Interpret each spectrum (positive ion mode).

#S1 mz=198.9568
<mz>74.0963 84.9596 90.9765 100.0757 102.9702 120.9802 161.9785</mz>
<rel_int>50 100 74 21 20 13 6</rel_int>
Likely inorganic or metal-containing ion. Eluted at 82 s.

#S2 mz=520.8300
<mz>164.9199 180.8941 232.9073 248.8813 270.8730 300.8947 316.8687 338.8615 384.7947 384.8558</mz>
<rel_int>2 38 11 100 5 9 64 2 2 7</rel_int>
Likely inorganic or metal-containing ion. Eluted at 84 s.

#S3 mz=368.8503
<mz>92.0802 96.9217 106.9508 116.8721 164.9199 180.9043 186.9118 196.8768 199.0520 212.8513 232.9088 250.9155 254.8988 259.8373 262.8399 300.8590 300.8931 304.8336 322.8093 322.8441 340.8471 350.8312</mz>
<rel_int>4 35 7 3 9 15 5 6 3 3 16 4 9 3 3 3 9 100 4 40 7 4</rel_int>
Likely inorganic or metal-containing ion. Eluted at 86 s.

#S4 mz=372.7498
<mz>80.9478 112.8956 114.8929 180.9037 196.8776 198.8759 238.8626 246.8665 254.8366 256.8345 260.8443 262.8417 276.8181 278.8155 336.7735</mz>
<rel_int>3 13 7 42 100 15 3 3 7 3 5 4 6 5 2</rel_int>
Likely inorganic or metal-containing ion. Eluted at 88 s.

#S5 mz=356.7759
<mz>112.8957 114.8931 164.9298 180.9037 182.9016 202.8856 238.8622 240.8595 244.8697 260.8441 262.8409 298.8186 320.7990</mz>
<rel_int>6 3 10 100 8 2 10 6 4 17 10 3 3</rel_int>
Likely inorganic or metal-containing ion. Eluted at 88 s.

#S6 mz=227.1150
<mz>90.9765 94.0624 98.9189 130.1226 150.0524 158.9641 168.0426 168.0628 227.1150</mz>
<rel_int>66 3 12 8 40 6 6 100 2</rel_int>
Best ion formula, uncertain: C9H20KN2O2+. Another ion of the same compound would help confirm this. Some main peaks are unassigned, so the spectrum may be mixed. Eluted at 90 s.

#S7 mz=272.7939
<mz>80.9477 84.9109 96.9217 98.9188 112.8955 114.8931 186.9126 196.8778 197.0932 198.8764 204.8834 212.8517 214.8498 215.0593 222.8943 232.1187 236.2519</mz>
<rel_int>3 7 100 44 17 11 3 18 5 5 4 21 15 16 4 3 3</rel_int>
Likely inorganic or metal-containing ion. Eluted at 90 s.

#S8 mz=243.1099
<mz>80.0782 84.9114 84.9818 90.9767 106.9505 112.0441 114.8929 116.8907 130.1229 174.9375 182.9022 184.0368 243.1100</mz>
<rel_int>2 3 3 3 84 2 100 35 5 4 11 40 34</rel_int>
Best ion formula, uncertain: C9H20KN2O3+. Another ion of the same compound would help confirm this. Some main peaks are unassigned, so the spectrum may be mixed. Eluted at 90 s.

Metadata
Species: Homo sapiens
Method: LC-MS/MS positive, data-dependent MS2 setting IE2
Treatment: nonsmokers
Material: urine
Project: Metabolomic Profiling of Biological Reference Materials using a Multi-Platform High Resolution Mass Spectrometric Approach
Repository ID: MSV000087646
